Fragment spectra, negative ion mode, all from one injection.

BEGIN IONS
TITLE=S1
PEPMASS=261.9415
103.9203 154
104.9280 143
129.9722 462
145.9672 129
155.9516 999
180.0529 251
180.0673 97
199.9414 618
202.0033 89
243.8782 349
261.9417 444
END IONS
Likely inorganic or metal-containing ion.

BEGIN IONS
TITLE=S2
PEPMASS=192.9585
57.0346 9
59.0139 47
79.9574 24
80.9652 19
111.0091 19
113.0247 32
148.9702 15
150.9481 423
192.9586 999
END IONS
Likely inorganic or metal-containing ion.

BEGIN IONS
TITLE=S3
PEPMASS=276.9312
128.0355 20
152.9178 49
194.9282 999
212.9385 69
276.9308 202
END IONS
Likely inorganic or metal-containing ion.

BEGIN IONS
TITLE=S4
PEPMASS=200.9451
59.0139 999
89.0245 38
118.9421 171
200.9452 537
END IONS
Ranked ion formulas (unconfirmed): C4H6ClO3S2- (score 0.19, explains 63%). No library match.

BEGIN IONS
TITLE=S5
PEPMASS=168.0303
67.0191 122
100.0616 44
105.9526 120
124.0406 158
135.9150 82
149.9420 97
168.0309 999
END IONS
[M-H]- of C7H7NO4, probably N-(2-furoyl)glycine, O=C(O)CNC(=O)c1ccco1.

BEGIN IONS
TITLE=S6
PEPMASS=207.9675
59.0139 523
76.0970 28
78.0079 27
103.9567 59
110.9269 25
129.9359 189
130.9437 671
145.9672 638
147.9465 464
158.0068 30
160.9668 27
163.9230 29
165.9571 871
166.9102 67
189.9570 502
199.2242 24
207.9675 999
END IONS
Likely inorganic or metal-containing ion.

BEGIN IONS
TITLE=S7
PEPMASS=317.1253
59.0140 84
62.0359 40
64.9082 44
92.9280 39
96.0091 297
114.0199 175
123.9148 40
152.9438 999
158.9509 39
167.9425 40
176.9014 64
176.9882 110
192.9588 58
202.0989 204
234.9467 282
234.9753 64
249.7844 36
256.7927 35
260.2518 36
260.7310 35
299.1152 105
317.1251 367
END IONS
Ion C15H17N4O4-, likely [M-H]- of C15H18N4O4; structure open. Much of the strong signal is not assigned to this ion.

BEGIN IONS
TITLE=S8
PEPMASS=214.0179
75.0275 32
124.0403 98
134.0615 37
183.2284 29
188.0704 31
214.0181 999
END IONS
Ion C8H8NO4S-, likely [M-H]- of C8H9NO4S; structure open.
Peak assignments: 124.0403 C6H6NO2- (loss of C2H2O2S); 134.0615 C8H8NO- (loss of SO3); 214.0181 C8H8NO4S- (precursor)
Structure candidates for C8H9NO4S [M-H]-, most likely first: 4-(Methylsulfonamido)benzoic acid, CS(=O)(=O)Nc1ccc(C(=O)O)cc1 35%; methyl 4-sulfamoylbenzoate, COC(=O)c1ccc(S(N)(=O)=O)cc1 4%; not listed 61%
